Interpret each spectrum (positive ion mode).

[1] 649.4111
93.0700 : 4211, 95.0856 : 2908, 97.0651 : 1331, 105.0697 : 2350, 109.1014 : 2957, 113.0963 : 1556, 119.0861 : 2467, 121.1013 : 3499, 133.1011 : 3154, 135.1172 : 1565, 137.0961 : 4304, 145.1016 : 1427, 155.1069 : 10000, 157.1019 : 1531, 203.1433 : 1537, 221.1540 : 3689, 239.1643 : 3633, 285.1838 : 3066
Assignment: Low-mass fragments fit 155.1069 C9H15O2+, 137.0961 C9H13O+, 121.1013 C9H13+, 119.0861 C9H11+, 109.1014 C8H13+, 105.0697 C8H9+, 95.0856 C7H11+, 93.0700 C7H9+. Retention 9.0 min.

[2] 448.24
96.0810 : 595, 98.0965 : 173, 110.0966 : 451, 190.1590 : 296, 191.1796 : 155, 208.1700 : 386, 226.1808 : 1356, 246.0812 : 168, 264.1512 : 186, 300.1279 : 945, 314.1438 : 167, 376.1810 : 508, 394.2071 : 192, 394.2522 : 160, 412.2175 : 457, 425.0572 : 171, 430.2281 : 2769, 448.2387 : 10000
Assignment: Low-mass fragments fit 110.0966 C7H12N+, 98.0965 C6H12N+, 96.0810 C6H10N+. Retention 9.2 min.

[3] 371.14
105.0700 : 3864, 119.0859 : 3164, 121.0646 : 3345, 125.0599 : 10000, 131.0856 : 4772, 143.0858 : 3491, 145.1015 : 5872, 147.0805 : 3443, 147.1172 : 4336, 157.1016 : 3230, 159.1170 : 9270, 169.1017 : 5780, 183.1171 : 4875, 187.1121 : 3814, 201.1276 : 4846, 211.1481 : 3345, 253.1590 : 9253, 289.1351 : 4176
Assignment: Low-mass fragments fit 169.1017 C13H13+, 147.1172 C11H15+, 143.0858 C11H11+, 131.0856 C10H11+, 125.0599 C7H9O2+, 121.0646 C8H9O+, 119.0859 C9H11+, 105.0700 C8H9+. Retention 9.2 min.

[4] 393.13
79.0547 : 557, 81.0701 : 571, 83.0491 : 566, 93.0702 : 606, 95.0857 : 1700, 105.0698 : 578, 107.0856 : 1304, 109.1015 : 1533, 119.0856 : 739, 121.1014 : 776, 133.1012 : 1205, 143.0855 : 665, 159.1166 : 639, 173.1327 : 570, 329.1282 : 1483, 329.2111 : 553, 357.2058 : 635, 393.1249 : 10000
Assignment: Low-mass fragments fit 143.0855 C11H11+, 121.1014 C9H13+, 119.0856 C9H11+, 109.1015 C8H13+, 107.0856 C8H11+, 105.0698 C8H9+, 95.0857 C7H11+, 93.0702 C7H9+. Retention 9.2 min.

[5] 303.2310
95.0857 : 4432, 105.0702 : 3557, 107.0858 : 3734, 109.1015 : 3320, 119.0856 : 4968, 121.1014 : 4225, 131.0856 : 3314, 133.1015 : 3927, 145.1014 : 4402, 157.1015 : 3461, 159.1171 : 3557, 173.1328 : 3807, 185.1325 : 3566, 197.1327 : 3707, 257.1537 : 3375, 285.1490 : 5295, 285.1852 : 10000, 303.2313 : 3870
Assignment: Low-mass fragments fit 173.1328 C13H17+, 131.0856 C10H11+, 121.1014 C9H13+, 119.0856 C9H11+, 109.1015 C8H13+, 107.0858 C8H11+, 105.0702 C8H9+, 95.0857 C7H11+. Retention 9.3 min.

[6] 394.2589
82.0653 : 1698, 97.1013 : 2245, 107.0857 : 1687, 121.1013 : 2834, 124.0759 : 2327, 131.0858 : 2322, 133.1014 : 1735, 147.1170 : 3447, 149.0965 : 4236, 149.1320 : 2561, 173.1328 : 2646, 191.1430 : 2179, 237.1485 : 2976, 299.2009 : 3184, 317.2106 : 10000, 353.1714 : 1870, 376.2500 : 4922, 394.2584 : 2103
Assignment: Low-mass fragments fit 173.1328 C13H17+, 149.0965 C10H13O+, 147.1170 C11H15+, 131.0858 C10H11+, 124.0759 C7H10NO+, 121.1013 C9H13+, 97.1013 C7H13+, 82.0653 C5H8N+. Retention 9.5 min.

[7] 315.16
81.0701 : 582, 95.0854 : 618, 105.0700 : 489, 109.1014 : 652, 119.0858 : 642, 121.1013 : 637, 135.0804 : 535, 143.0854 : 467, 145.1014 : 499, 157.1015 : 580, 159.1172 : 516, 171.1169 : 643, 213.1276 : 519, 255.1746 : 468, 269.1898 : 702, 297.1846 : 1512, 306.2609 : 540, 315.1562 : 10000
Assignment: Low-mass fragments fit 171.1169 C13H15+, 135.0804 C9H11O+, 121.1013 C9H13+, 119.0858 C9H11+, 109.1014 C8H13+, 105.0700 C8H9+, 95.0854 C7H11+, 81.0701 C6H9+. Retention 9.8 min.

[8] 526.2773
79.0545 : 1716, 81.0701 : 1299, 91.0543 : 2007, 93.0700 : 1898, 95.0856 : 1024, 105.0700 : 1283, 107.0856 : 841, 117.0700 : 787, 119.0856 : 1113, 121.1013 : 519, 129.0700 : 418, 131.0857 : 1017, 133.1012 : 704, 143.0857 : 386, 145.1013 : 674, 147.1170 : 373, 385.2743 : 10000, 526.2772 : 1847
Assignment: Low-mass fragments fit 131.0857 C10H11+, 119.0856 C9H11+, 105.0700 C8H9+, 95.0856 C7H11+, 93.0700 C7H9+, 91.0543 C7H7+, 81.0701 C6H9+, 79.0545 C6H7+. Possible markers: 91.0543 (benzyl or tropylium). Retention 9.9 min.

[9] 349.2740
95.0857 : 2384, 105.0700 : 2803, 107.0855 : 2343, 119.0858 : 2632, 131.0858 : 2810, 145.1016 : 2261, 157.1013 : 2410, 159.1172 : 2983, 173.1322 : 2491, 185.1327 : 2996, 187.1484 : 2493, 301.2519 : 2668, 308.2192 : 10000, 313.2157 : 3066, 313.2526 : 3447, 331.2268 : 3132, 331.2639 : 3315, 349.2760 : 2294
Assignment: Low-mass fragments fit 173.1322 C13H17+, 131.0858 C10H11+, 119.0858 C9H11+, 107.0855 C8H11+, 105.0700 C8H9+, 95.0857 C7H11+. Retention 10.1 min.

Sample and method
Source given for the study: environmental samples
MS platform: Q Exactive
Sample: material: seawater dissolved organic matter; method: C18 reverse phase, positive ESI, Q Exactive; latitude and longitude as deposited: 34.85 N, 121.49 W; extract: PPL solid-phase extraction, methanol elution
Title: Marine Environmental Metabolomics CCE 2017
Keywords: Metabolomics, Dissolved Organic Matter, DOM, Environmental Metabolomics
